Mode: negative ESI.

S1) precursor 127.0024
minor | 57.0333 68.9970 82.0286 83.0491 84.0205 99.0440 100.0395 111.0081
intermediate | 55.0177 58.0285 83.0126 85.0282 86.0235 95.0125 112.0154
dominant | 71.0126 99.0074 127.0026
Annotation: Likely formula C5H4O4 ([M-H]-, ion C5H3O4-). (p = 0.81) The spectrum may be mixed. Eluted at 25 s. Energy setting: 40.
Fragment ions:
m/z 127.0026 C5H3O4- (precursor)
m/z 99.0074 C4H3O3- loss of CO
m/z 83.0126 C4H3O2- loss of CO2
m/z 71.0126 C3H3O2- loss of C2O2
m/z 68.9970 C3HO2- loss of C2H2O2
m/z 55.0177 C3H3O- loss of C2O3

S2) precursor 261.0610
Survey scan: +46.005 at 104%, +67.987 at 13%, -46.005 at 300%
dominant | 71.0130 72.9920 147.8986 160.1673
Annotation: Best ion formula, uncertain: C10H13O8-. (p = 0.72). Eluted at 21 s. Energy setting: 40.
Fragment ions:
m/z 72.9920 C2HO3- loss of C8H12O5
m/z 71.0130 C3H3O2- loss of C7H10O6

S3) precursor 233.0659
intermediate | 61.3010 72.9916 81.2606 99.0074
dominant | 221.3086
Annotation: Best ion formula, uncertain: C9H13O7-. This ion alone may not settle the call. The spectrum may be mixed. Eluted at 20 s. Energy setting: 40.

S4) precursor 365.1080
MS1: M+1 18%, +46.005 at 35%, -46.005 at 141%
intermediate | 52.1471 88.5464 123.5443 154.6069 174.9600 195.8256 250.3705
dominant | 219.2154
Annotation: Best ion formula, uncertain: C14H21O11-. This ion alone may not settle the call. Much of the strong signal is not assigned to this ion. Eluted at 23 s. Energy setting: 40.

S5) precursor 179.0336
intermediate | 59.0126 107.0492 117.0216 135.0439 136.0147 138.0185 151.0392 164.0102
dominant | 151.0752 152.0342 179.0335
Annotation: Best ion formula, uncertain: C9H7O4-. A better scan would help confirm this. The spectrum may be mixed. Eluted at 21 s. Energy setting: 40.

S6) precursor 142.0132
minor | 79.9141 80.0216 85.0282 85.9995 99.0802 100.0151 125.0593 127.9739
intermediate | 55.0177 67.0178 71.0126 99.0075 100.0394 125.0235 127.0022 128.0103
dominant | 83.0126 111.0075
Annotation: Unassigned. The spectrum may be mixed. Eluted at 23 s. Energy setting: 40.

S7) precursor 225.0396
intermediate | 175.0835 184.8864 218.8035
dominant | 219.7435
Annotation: Best ion formula, uncertain: C10H9O6-. This ion alone may not settle the call. The spectrum may be mixed. Eluted at 25 s. Energy setting: 40.

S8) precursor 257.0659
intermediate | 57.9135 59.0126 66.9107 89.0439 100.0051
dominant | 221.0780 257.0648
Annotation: Best ion formula, uncertain: C11H13O7-. This ion alone may not settle the call. The spectrum may be mixed. Eluted at 22 s. Energy setting: 40.

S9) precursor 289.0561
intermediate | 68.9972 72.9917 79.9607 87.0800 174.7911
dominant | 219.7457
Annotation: Best ion formula, uncertain: C11H13O9-. This ion alone may not settle the call. Much of the strong signal is not assigned to this ion. The spectrum may be mixed. Eluted at 22 s. Energy setting: 40.

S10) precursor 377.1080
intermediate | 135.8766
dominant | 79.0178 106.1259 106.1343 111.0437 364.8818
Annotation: Best ion formula, uncertain: C15H21O11-. A better scan would help confirm this. The spectrum may be mixed. Eluted at 23 s. Energy setting: 40.

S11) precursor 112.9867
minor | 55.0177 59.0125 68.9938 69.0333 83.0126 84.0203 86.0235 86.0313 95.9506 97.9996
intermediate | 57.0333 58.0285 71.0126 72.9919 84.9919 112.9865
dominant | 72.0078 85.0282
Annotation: Not annotated. The spectrum may be mixed. Eluted at 22 s. Energy setting: 40.

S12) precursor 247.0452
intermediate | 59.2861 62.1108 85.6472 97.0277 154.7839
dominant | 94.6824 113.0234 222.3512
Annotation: Best ion formula, uncertain: C9H11O8-. This ion alone may not settle the call. Much of the strong signal is not assigned to this ion. The spectrum may be mixed. Eluted at 20 s. Energy setting: 40.

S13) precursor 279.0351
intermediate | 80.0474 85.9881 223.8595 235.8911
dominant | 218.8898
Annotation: Reads as inorganic or metal-containing ion. (p = 0.65) The spectrum may be mixed. Eluted at 24 s. Energy setting: 40.

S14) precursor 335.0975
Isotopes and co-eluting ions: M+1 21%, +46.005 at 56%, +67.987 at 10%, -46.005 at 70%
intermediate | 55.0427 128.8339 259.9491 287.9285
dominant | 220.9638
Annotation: Composition C13H19O10-; not identified further. This ion alone may not settle the call. Much of the strong signal is not assigned to this ion. Eluted at 21 s. Energy setting: 40.

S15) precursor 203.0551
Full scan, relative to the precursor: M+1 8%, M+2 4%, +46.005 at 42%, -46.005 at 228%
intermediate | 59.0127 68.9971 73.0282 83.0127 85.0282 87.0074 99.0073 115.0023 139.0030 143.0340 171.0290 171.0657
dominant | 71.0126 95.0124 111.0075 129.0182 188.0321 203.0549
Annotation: Best ion formula, uncertain: C8H11O6-. (p = 0.88). Eluted at 20 s. Energy setting: 40.
Fragment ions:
m/z 203.0549 C8H11O6- (precursor)
m/z 188.0321 C7H8O6-•
m/z 171.0290 C7H7O5- loss of CH4O
m/z 143.0340 C6H7O4- loss of C2H4O2
m/z 129.0182 C5H5O4- loss of C3H6O2
m/z 115.0023 C4H3O4- loss of C4H8O2
m/z 111.0075 C5H3O3- loss of C3H8O3
m/z 99.0073 C4H3O3- loss of C4H8O3
m/z 95.0124 C5H3O2- loss of C3H8O4
m/z 87.0074 C3H3O3- loss of C5H8O3
m/z 85.0282 C4H5O2- loss of C4H6O4
m/z 83.0127 C4H3O2- loss of C4H8O4
m/z 73.0282 C3H5O2- loss of C5H6O4
m/z 71.0126 C3H3O2- loss of C5H8O4
m/z 68.9971 C3HO2- loss of C5H10O4
m/z 59.0127 C2H3O2- loss of C6H8O4

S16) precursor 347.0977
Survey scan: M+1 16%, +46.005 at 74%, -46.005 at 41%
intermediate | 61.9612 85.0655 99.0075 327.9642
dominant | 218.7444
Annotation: Best ion formula, uncertain: C14H19O10-. A better scan would help confirm this. Much of the strong signal is not assigned to this ion. Eluted at 22 s. Energy setting: 40.

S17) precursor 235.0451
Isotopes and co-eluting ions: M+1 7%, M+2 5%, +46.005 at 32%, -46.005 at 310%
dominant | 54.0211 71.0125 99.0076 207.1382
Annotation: Best ion formula, uncertain: C8H11O8-. This ion alone may not settle the call. Eluted at 20 s. Energy setting: 40.

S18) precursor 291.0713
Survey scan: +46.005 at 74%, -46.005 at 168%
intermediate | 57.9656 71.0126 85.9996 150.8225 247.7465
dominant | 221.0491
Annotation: Best ion formula, uncertain: C11H15O9-. This ion alone may not settle the call. Much of the strong signal is not assigned to this ion. Eluted at 22 s. Energy setting: 40.

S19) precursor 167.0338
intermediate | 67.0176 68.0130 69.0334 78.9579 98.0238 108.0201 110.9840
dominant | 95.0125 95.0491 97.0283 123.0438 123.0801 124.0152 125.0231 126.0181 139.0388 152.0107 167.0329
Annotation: Best ion formula, uncertain: C8H7O4-. (p = 0.84) The spectrum may be mixed. Eluted at 20 s. Energy setting: 40.
Fragment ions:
m/z 167.0329 C8H7O4- (precursor)
m/z 152.0107 C7H4O4-•
m/z 139.0388 C7H7O3- loss of CO
m/z 125.0231 C6H5O3- loss of C2H2O
m/z 124.0152 C6H4O3-•
m/z 123.0438 C7H7O2- loss of CO2
m/z 108.0201 C6H4O2-•
m/z 97.0283 C5H5O2- loss of C3H2O2
m/z 95.0491 C6H7O- loss of C2O3
m/z 95.0125 C5H3O2- loss of C3H4O2
m/z 69.0334 C4H5O- loss of C4H2O3
m/z 67.0176 C4H3O- loss of C4H4O3

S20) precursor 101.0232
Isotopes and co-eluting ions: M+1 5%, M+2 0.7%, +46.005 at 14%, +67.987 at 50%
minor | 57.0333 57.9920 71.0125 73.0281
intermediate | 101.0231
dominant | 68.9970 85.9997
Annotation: Neutral losses: CH4O to 68.9970. Eluted at 19 s. Energy setting: 40.

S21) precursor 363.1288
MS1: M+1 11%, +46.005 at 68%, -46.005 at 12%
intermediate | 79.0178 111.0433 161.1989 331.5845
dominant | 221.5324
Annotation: Best ion formula, uncertain: C15H23O10-. Much of the strong signal is not assigned to this ion. Eluted at 22 s. Energy setting: 40.

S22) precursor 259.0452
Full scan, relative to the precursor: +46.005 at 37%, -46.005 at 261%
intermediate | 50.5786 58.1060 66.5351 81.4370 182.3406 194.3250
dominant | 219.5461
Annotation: Best ion formula, uncertain: C10H11O8-. A better scan would help confirm this. Much of the strong signal is not assigned to this ion. Eluted at 25 s. Energy setting: 40.

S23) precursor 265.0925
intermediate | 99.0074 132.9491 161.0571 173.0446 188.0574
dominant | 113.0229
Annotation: Best ion formula, uncertain: C10H17O8-. (p = 0.65) The spectrum may be mixed. Eluted at 21 s. Energy setting: 40.
Fragment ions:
m/z 173.0446 C7H9O5- loss of C3H8O3
m/z 113.0229 C5H5O3- loss of C5H12O5
m/z 99.0074 C4H3O3- loss of C6H14O5

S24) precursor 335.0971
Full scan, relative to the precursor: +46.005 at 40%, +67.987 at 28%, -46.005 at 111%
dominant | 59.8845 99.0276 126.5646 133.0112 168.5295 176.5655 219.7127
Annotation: Best ion formula, uncertain: C13H19O10-. This ion alone may not settle the call. Much of the strong signal is not assigned to this ion. Eluted at 25 s. Energy setting: 40.

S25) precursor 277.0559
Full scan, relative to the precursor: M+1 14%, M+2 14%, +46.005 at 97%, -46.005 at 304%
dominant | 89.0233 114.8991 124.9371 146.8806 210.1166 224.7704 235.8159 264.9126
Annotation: Reads as inorganic or metal-containing ion. (p = 0.65). Eluted at 22 s. Energy setting: 40.

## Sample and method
Organism or sample type: Edwardsiella tarda
Instrument: Agilent 6470A
Material: Bacterial cells
Medium: M9 minimal medium
Time: 5 h
Treatment: control (no arginine)
Strain: ATCC 15947
Sample: sample source: Wild-type
Title: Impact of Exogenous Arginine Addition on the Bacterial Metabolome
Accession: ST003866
